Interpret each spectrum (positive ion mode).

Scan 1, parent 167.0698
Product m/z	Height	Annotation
67.0546	90	C5H7+
79.0548	100	C6H7+ (C3H4O3 lost)
81.0703	458	C6H9+ (C3H2O3 lost)
89.0599	190
91.0546	103	C7H7+ (C2H4O3 lost)
93.0701	519	C7H9+ (C2H2O3 lost)
95.0858	237	C7H11+ (C2O3 lost)
96.9611	104
105.0695	63	C8H9+ (CH2O3 lost)
107.0856	999
109.0286	50	C6H5O2+ (C3H6O lost)
109.0649	335	C7H9O+ (C2H2O2 lost)
109.1013	515
111.0805	58	C7H11O+ (C2O2 lost)
114.9714	97
123.0804	169	C8H11O+ (CO2 lost)
123.1167	585
128.9507	681
133.1011	414
141.0541	75	C7H9O3+ (C2H2 lost)
151.0967	63
151.1117	321
What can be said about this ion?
Ion C9H11O3+, likely [M+H]+ of C9H10O3; structure open. Confidence 0.75. tR 0.3 min.

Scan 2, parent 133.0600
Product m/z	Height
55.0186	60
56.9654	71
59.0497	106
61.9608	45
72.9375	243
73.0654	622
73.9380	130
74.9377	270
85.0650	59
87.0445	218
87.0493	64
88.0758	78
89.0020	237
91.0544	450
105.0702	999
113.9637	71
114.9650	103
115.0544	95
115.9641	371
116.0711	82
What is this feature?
Small ions: 87.0445 C4H7O2+, 59.0497 C3H7O+, 55.0186 C3H3O+. tR 0.5 min.

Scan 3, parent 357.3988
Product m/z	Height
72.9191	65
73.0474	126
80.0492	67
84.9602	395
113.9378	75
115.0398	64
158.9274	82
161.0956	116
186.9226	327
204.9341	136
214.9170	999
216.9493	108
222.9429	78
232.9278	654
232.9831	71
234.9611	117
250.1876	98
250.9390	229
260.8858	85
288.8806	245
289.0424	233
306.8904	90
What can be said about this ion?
Small ions: 115.0398 C5H7O3+, 80.0492 C5H6N+. tR 1.1 min.

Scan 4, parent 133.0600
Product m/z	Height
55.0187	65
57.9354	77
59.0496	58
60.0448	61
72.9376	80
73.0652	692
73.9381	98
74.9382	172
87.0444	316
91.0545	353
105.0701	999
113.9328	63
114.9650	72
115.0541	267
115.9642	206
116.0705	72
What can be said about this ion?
Small ions: 87.0444 C4H7O2+, 60.0448 C2H6NO+, 59.0496 C3H7O+, 55.0187 C3H3O+. tR 2.5 min.

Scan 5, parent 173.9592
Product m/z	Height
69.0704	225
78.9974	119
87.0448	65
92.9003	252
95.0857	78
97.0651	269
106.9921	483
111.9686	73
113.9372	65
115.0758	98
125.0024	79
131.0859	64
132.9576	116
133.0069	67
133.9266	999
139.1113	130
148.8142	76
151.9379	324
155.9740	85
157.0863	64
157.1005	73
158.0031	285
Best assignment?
Not annotated. tR 2.5 min.

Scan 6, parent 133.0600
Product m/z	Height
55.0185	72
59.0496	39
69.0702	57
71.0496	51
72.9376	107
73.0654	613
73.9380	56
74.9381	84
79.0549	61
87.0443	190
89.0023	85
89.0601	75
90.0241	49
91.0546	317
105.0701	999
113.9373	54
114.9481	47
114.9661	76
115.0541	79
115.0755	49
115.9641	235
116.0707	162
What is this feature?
Small ions: 89.0601 C4H9O2+, 87.0443 C4H7O2+, 55.0185 C3H3O+. tR 3.1 min.

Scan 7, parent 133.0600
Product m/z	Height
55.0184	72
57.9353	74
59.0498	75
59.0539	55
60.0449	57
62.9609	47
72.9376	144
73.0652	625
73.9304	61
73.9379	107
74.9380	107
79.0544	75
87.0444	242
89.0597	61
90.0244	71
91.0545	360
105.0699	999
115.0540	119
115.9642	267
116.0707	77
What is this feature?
Small ions: 89.0597 C4H9O2+, 87.0444 C4H7O2+, 60.0449 C2H6NO+, 59.0498 C3H7O+, 55.0184 C3H3O+. tR 4.0 min.

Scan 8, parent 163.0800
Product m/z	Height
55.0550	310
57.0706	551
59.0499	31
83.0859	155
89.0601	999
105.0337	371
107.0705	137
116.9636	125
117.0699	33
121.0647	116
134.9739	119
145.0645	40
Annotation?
Small ions: 89.0601 C4H9O2+, 83.0859 C6H11+, 57.0706 C4H9+, 55.0550 C4H7+. Commonly read as 89.0601 (polyethylene glycol unit), though other structures fit. tR 4.5 min.

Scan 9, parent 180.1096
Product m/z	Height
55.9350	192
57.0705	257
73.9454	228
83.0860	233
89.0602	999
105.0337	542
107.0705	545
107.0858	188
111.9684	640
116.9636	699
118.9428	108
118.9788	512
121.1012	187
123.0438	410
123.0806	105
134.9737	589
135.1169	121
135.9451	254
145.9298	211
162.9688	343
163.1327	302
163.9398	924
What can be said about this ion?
Small ions: 107.0705 C4H11O3+, 83.0860 C6H11+, 57.0705 C4H9+. tR 4.8 min.

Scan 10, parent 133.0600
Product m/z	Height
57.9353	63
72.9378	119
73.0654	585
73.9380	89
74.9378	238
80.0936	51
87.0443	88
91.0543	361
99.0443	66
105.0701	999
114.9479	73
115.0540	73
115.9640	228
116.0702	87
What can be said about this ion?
Small ions: 87.0443 C4H7O2+. tR 5.1 min.

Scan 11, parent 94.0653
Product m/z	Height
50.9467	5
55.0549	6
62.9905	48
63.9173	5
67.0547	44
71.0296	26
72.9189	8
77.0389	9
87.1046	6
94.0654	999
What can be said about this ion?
Mass differences fit NH3 to 77.0389, HCN to 67.0547. Small ions: 77.0389 C6H5+, 67.0547 C5H7+, 55.0549 C4H7+. tR 6.9 min.

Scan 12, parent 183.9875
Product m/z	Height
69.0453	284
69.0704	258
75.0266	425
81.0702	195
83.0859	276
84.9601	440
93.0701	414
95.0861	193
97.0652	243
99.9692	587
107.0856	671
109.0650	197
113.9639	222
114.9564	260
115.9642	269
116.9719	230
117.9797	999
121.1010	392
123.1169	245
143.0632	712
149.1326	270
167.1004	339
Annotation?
No confident match or formula. tR 7.7 min.

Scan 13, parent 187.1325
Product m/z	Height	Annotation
67.0546	476	C5H7+
69.0452	171
81.0702	577	C6H9+
93.0701	320	C7H9+ (C3H10O3 lost)
95.0855	307	C7H11+ (C3H8O3 lost)
101.0598	294	C5H9O2+ (C5H10O lost)
101.9646	400
107.0856	518	C8H11+ (C2H8O3 lost)
109.0650	186	C7H9O+ (C3H10O2 lost)
109.1014	929	C8H13+ (C2H6O3 lost)
111.0441	446
111.0805	420	C7H11O+ (C3H8O2 lost)
119.9749	699
123.0805	185	C8H11O+ (C2H8O2 lost)
123.1166	278	C9H15+ (CH2O2 + H2O lost)
125.0960	422	C8H13O+ (C2H6O2 lost)
133.0645	177
133.1007	126	C10H13+ (3 H2O lost)
145.0646	999
153.0905	416	C9H13O2+ (CH6O lost)
159.0799	163
163.9394	451
What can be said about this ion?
The ion is C10H19O3+. Confidence 0.99. tR 7.8 min.
Ranked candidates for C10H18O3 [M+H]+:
- Epomediol, CC1(C)OC2(C)C(O)CC1CC2O, p=0.07
- something else, p=0.93

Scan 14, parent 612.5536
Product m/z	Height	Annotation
57.0706	89	C4H9+
65.0901	65
67.0547	158	C5H7+
69.0703	136	C5H9+
81.0702	324	C6H9+
83.0859	130	C6H11+
90.0236	91
95.0858	331	C7H11+
109.1016	153	C8H13+
121.1011	141	C9H13+
123.1164	81	C9H15+
135.1163	162	C10H15+
137.1318	82	C10H17+
149.1325	131	C11H17+
164.1024	88
215.8622	94
313.2715	999
339.2881	844	C21H39O3+
340.2873	96
Best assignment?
The ion is C37H74NO5+. Confidence 1.00. tR 13.9 min.

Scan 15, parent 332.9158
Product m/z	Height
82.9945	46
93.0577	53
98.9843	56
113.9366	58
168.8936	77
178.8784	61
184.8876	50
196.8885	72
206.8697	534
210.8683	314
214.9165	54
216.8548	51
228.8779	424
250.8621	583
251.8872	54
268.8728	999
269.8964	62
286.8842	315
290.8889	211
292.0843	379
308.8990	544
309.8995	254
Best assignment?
Reads as inorganic or metal-containing ion. Confidence 0.80. tR 14.3 min.

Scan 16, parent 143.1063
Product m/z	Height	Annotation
51.0513	38
55.0549	480	C4H7+ (C4H8O2 lost)
69.0340	55	C4H5O+ (C4H10O lost)
69.0453	63
69.0704	75	C5H9+ (C3H6O2 lost)
71.0497	229	C4H7O+ (C4H8O lost)
78.9976	116
79.0184	93
81.0704	77	C6H9+ (C2H6O2 lost)
83.0859	541	C6H11+ (C2H4O2 lost)
84.9380	77
84.9601	999
85.0652	263	C5H9O+ (C3H6O lost)
97.0651	104	C6H9O+ (C2H6O lost)
97.1013	795	C7H13+ (CH2O2 lost)
102.0132	624
107.0856	247	C8H11+ (2 H2O lost)
118.9678	60
120.0235	969
125.0597	91
125.0959	226	C8H13O+ (H2O lost)
143.1062	219	C8H15O2+ precursor
Identity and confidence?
Ion C8H15O2+, likely [M+H]+ of C8H14O2; structure open. Confidence 0.87. tR 14.6 min.

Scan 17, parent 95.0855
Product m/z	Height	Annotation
62.0082	51
62.9905	269
67.0547	907	C5H7+ (C2H4 lost)
68.0499	112
71.0290	47
72.0285	263
75.0801	62
83.9488	55
90.0186	84
91.9727	54
93.0704	75
95.0857	999	C7H11+ precursor
What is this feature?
The ion is C7H11+. A better scan would help confirm this. Confidence 0.98. tR 14.9 min.
Ranked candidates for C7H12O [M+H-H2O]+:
- 2E,4Z-Heptadien-1-ol, CCC=CC=CCO, p=0.12
- something else, p=0.88

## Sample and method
The study covers: Bacteria, Fungi
Instrument: Q Exactive Plus
Sample: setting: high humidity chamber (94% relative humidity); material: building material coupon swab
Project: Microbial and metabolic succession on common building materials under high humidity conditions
Keywords: metabolomics, built environment
Accession: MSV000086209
